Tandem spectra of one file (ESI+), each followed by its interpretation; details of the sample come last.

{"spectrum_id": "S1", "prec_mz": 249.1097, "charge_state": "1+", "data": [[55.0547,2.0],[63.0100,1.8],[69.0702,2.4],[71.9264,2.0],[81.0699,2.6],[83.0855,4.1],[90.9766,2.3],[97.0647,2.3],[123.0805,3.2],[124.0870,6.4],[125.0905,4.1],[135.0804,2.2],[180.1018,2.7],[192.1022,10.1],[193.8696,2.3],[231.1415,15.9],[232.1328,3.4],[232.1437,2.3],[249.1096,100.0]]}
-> The ion is C12H18NaO4+. Another ion of the same compound would help confirm this. Observed at 3.5 min.

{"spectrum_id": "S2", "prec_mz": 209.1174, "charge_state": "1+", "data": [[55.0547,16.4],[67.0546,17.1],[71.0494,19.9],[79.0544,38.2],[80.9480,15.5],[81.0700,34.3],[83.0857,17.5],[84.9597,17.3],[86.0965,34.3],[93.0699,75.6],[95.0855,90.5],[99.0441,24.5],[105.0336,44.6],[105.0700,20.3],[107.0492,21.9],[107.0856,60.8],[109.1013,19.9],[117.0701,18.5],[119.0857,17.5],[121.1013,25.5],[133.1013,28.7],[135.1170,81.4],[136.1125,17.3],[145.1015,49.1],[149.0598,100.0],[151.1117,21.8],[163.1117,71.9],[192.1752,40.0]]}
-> Neutral losses: CH2O2 to 163.1117, CH2O2 + H2O to 145.1015, C2H2O3 to 135.1170. By mass alone: 163.1117 C11H15O+, 151.1117 C10H15O+, 145.1015 C11H13+, 136.1125 C9H14N+, 135.1170 C10H15+, 133.1013 C10H13+, 121.1013 C9H13+, 119.0857 C9H11+, 117.0701 C9H9+, 109.1013 C8H13+, 107.0856 C8H11+, 107.0492 C7H7O+, 105.0700 C8H9+, 99.0441 C5H7O2+, 95.0855 C7H11+, 93.0699 C7H9+, 86.0965 C5H12N+, 83.0857 C6H11+, 81.0700 C6H9+, 79.0544 C6H7+, 71.0494 C4H7O+, 67.0546 C5H7+, 55.0547 C4H7+. Often a marker: 86.0965 (leucine or isoleucine immonium); isomers are possible. No formula scored well. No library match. Observed at 3.5 min.

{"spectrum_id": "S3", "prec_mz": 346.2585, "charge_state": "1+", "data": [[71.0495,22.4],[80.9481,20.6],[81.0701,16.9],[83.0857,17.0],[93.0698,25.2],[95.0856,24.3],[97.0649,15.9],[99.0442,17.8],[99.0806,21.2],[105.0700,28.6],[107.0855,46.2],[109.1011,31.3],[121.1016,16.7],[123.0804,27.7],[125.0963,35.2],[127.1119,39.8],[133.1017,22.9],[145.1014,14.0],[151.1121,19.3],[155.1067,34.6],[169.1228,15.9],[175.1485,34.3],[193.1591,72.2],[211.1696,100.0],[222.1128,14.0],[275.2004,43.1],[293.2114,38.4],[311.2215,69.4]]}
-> Likely formula C18H32O5 ([M+NH4]+, ion C18H36NO5+). (p = 0.90). Observed at 3.5 min.
Fragment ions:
71.0495 C4H7O+
81.0701 C6H9+
83.0857 C6H11+
93.0698 C7H9+
95.0856 C7H11+
97.0649 C6H9O+
99.0442 C5H7O2+
99.0806 C6H11O+
105.0700 C8H9+
107.0855 C8H11+
109.1011 C8H13+
121.1016 C9H13+
123.0804 C8H11O+
125.0963 C8H13O+
127.1119 C8H15O+
133.1017 C10H13+
145.1014 C11H13+
151.1121 C10H15O+ (loss of C8H21NO4)
155.1067 C9H15O2+ (loss of C9H21NO3)
169.1228 C10H17O2+ (loss of C8H19NO3)
175.1485 C13H19+ (loss of C5H17NO5)
211.1696 C13H23O2+ (loss of C5H13NO3)
275.2004 C18H27O2+ (loss of H9NO3)
293.2114 C18H29O3+ (loss of 2 H2O + NH3)
311.2215 C18H31O4+ (loss of H2O + NH3)

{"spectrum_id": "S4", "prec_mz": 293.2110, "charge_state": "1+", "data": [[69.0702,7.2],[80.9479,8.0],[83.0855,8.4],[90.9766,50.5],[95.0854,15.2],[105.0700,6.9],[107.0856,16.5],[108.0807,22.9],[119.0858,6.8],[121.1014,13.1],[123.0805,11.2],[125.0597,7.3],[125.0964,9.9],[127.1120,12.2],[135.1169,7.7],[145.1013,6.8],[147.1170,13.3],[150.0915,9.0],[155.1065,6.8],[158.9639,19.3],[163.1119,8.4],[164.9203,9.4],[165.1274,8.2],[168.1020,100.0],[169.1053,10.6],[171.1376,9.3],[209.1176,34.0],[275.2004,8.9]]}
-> Likely formula C18H28O3 ([M+H]+, ion C18H29O3+). Some main peaks are unassigned, so the spectrum may be mixed. Observed at 3.6 min.

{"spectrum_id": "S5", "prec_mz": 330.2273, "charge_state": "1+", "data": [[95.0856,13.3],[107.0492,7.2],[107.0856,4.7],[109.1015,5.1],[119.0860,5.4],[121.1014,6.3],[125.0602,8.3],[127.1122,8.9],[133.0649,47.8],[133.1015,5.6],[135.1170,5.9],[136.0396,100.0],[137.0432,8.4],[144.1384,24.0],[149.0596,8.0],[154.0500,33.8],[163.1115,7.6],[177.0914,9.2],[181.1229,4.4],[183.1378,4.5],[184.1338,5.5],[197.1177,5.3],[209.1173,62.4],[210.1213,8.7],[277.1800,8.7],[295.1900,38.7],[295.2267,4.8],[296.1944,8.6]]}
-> Best ion formula, uncertain: C17H32NO5+. (p = 0.81). Observed at 3.6 min.
Fragment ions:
95.0856 C7H11+
107.0492 C7H7O+
107.0856 C8H11+
109.1015 C8H13+
119.0860 C9H11+
121.1014 C9H13+
125.0602 C7H9O2+
127.1122 C8H15O+
133.0649 C9H9O+ (loss of C8H23NO4)
133.1015 C10H13+ (loss of C7H19NO5)
135.1170 C10H15+ (loss of C7H17NO5)
149.0596 C9H9O2+ (loss of C8H23NO3)
154.0500 C7H8NO3+ (loss of C10H24O2)
163.1115 C11H15O+ (loss of C6H17NO4)
177.0914 C11H13O2+ (loss of C6H19NO3)
181.1229 C11H17O2+ (loss of C6H15NO3)
183.1378 C11H19O2+ (loss of C6H13NO3)
184.1338 C10H18NO2+ (loss of C7H14O3)
197.1177 C11H17O3+ (loss of C6H15NO2)
277.1800 C17H25O3+ (loss of 2 H2O + NH3)
295.1900 C17H27O4+ (loss of H2O + NH3)

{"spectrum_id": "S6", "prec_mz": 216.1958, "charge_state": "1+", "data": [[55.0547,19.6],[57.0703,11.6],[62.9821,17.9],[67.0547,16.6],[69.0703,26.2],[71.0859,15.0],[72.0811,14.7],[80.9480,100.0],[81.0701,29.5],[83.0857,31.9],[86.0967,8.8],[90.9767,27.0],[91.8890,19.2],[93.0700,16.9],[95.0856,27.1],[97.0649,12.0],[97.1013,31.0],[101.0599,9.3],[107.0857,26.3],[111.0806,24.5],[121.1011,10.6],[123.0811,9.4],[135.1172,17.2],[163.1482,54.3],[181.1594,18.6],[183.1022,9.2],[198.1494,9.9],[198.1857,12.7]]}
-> Likely formula C12H22O2 ([M+NH4]+, ion C12H26NO2+). A better scan would help confirm this. (p = 0.90). Observed at 3.6 min.
Fragment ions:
55.0547 C4H7+ (loss of C8H19NO2)
57.0703 C4H9+ (loss of C8H17NO2)
67.0547 C5H7+ (loss of C7H19NO2)
69.0703 C5H9+ (loss of C7H17NO2)
71.0859 C5H11+ (loss of C7H15NO2)
81.0701 C6H9+ (loss of C6H17NO2)
83.0857 C6H11+ (loss of C6H15NO2)
93.0700 C7H9+ (loss of C5H17NO2)
95.0856 C7H11+ (loss of C5H15NO2)
97.0649 C6H9O+ (loss of C6H17NO)
97.1013 C7H13+ (loss of C5H13NO2)
101.0599 C5H9O2+ (loss of C7H17N)
107.0857 C8H11+ (loss of C4H15NO2)
111.0806 C7H11O+ (loss of C5H15NO)
121.1011 C9H13+ (loss of C3H13NO2)
135.1172 C10H15+ (loss of C2H11NO2)
163.1482 C12H19+ (loss of 2 H2O + NH3)
181.1594 C12H21O+ (loss of H2O + NH3)
198.1857 C12H24NO+ (loss of H2O)

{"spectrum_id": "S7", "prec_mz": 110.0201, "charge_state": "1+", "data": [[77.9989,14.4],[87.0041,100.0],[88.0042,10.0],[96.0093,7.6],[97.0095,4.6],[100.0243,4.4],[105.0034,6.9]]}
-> Reads as magnesium adduct ion (MgC2H4N3O+). A better scan would help confirm this. (p = 0.89). Observed at 3.6 min.

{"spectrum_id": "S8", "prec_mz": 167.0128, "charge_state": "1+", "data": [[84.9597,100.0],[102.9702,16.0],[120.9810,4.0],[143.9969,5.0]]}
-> Likely inorganic or metal-containing ion. (p = 0.80). Observed at 3.6 min.

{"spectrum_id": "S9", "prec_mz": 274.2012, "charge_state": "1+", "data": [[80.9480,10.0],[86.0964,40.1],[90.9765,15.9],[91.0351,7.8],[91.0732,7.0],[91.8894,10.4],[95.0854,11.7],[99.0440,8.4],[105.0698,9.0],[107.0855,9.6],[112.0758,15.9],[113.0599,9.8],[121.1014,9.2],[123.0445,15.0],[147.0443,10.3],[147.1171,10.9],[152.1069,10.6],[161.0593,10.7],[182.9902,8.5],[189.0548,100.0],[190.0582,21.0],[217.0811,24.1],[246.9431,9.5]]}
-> The ion is C14H28NO4+. A better scan would help confirm this. Observed at 3.6 min.

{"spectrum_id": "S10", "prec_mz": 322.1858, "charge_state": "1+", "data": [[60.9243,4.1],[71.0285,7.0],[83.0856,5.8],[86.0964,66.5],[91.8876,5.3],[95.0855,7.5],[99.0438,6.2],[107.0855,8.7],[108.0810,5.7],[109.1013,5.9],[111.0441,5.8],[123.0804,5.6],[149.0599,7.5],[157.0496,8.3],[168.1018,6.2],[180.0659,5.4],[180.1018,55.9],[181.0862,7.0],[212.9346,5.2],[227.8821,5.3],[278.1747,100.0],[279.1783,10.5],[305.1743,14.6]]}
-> Best ion formula, uncertain: C14H28NO7+. A better scan would help confirm this. Observed at 3.7 min.

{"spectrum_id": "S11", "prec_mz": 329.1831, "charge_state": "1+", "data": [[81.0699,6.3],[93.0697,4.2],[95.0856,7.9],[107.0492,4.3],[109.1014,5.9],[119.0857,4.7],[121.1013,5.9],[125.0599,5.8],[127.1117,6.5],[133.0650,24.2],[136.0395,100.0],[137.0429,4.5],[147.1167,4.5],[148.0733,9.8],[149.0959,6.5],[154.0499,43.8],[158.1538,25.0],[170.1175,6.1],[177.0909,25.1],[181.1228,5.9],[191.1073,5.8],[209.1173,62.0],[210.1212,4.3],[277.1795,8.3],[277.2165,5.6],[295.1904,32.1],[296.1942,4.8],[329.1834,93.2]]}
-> Best ion formula, uncertain: C17H26N2NaO3+. A better scan would help confirm this. (p = 0.73). Observed at 3.7 min.
Fragment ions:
81.0699 C6H9+
93.0697 C7H9+
95.0856 C7H11+
107.0492 C7H7O+
109.1014 C8H13+
119.0857 C9H11+
121.1013 C9H13+
125.0599 C7H9O2+
127.1117 C8H15O+
133.0650 C9H9O+ (loss of C8H17N2NaO2)
136.0395 C7H6NO2+ (loss of C10H20NNaO)
147.1167 C11H15+ (loss of C6H11N2NaO3)
148.0733 C7H11NNaO+ (loss of C10H15NO2)
149.0959 C10H13O+ (loss of C7H13N2NaO2)
154.0499 C7H8NO3+ (loss of C10H18NNa)
158.1538 C9H20NO+ (loss of C8H6NNaO2)
170.1175 C9H16NO2+ (loss of C8H10NNaO)
177.0909 C11H13O2+ (loss of C6H13N2NaO)
181.1228 C11H17O2+ (loss of C6H9N2NaO)
191.1073 C12H15O2+ (loss of C5H11N2NaO)
209.1173 C12H17O3+ (loss of C5H9N2Na)
277.1795 C17H25O3+ (loss of HN2Na)
329.1834 C17H26N2NaO3+ precursor

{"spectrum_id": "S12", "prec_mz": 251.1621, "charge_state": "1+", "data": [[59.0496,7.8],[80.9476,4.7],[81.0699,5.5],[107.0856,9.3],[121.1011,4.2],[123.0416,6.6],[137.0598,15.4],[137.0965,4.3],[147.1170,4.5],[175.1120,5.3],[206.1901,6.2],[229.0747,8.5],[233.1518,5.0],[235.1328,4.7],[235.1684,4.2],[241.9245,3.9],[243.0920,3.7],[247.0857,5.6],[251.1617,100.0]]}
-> Best ion formula, uncertain: C13H24NaO3+. A better scan would help confirm this. Observed at 3.7 min.

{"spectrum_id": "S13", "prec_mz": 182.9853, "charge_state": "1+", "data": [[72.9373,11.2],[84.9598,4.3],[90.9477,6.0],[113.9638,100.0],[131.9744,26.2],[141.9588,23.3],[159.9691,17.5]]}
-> Likely inorganic or metal-containing ion. (p = 0.80). Observed at 3.7 min.

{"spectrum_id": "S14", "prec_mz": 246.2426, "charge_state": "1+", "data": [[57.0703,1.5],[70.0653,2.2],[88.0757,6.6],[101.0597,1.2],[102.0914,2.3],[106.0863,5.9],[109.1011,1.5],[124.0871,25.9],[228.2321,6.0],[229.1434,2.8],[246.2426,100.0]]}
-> The ion is C14H32NO2+. Observed at 3.7 min.

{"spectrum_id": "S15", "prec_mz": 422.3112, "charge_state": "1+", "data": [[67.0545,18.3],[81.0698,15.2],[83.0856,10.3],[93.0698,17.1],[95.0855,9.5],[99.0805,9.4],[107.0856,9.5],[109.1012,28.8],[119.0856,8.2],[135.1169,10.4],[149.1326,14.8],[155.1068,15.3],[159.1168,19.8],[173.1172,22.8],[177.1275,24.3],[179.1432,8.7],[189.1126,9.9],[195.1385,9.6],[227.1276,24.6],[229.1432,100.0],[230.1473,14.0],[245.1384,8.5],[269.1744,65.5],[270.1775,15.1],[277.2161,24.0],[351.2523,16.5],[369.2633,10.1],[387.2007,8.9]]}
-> A weak lead: MG 18:1;O3, C21H40O7, [M+NH4]+. (p = 0.51). Observed at 3.7 min.
Fragment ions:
67.0545 C5H7+
81.0698 C6H9+
83.0856 C6H11+
93.0698 C7H9+
95.0855 C7H11+
99.0805 C6H11O+
107.0856 C8H11+
109.1012 C8H13+
119.0856 C9H11+
135.1169 C10H15+
149.1326 C11H17+
155.1068 C9H15O2+
159.1168 C12H15+
173.1172 C9H17O3+
177.1275 C12H17O+
179.1432 C12H19O+
189.1126 C9H17O4+
195.1385 C12H19O2+
227.1276 C12H19O4+ (loss of C9H25NO3)
229.1432 C12H21O4+ (loss of C9H23NO3)
277.2161 C18H29O2+ (loss of C3H15NO5)
351.2523 C21H35O4+ (loss of H9NO3)
369.2633 C21H37O5+ (loss of 2 H2O + NH3)

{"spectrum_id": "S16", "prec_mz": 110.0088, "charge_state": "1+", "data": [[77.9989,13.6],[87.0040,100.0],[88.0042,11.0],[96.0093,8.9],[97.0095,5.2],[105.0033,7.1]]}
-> Reads as magnesium adduct ion (MgC3H4NO2+). (p = 0.94). Observed at 3.7 min.

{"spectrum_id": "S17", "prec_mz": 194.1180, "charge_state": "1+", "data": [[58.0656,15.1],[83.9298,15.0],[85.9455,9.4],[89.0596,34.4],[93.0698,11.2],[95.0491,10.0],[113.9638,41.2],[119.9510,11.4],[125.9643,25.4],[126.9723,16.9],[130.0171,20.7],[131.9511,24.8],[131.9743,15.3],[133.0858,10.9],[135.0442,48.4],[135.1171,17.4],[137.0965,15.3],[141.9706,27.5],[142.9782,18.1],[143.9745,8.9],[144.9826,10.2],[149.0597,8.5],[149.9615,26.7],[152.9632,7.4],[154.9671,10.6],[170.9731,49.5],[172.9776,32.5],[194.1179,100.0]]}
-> Best ion formula, uncertain: C11H16NO2+. A better scan would help confirm this. Some main peaks are unassigned, so the spectrum may be mixed. Observed at 3.8 min.

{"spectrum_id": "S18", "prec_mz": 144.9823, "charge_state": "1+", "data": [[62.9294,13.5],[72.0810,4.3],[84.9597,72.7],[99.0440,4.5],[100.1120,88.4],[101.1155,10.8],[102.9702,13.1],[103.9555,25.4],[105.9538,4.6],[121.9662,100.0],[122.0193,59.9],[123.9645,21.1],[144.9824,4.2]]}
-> Likely inorganic or metal-containing ion. (p = 0.80). Observed at 3.8 min.

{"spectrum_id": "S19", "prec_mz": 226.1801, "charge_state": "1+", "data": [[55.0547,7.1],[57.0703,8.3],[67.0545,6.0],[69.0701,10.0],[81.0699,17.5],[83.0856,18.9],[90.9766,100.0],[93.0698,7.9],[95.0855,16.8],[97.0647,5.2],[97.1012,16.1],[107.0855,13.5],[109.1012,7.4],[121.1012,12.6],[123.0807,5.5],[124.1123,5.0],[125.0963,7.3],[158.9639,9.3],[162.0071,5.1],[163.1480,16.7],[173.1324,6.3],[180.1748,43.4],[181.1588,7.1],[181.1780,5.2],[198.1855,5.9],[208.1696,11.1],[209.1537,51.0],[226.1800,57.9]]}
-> Best ion formula, uncertain: C13H24NO2+. (p = 0.88). Observed at 3.8 min.
Fragment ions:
55.0547 C4H7+ (loss of C9H17NO2)
57.0703 C4H9+ (loss of C9H15NO2)
67.0545 C5H7+ (loss of C8H17NO2)
69.0701 C5H9+ (loss of C8H15NO2)
81.0699 C6H9+ (loss of C7H15NO2)
83.0856 C6H11+ (loss of C7H13NO2)
93.0698 C7H9+ (loss of C6H15NO2)
95.0855 C7H11+ (loss of C6H13NO2)
97.0647 C6H9O+ (loss of C7H15NO)
97.1012 C7H13+ (loss of C6H11NO2)
107.0855 C8H11+ (loss of C5H13NO2)
109.1012 C8H13+ (loss of C5H11NO2)
121.1012 C9H13+ (loss of C4H11NO2)
123.0807 C8H11O+ (loss of C5H13NO)
124.1123 C8H14N+ (loss of C5H10O2)
125.0963 C8H13O+ (loss of C5H11NO)
163.1480 C12H19+ (loss of CH5NO2)
173.1324 C13H17+ (loss of 2 H2O + NH3)
180.1748 C12H22N+ (loss of CH2O2)
181.1588 C12H21O+ (loss of CH3NO)
198.1855 C12H24NO+ (loss of CO)
208.1696 C13H22NO+ (loss of H2O)
209.1537 C13H21O2+ (loss of NH3)
226.1800 C13H24NO2+ precursor

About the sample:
Sample origin: Homo sapiens
Instrument: Q Exactive
Method: positive mode, Q Exactive
Clinical group: schizophrenia
Material: stool
Dataset: Schizophrenia and aging study
MassIVE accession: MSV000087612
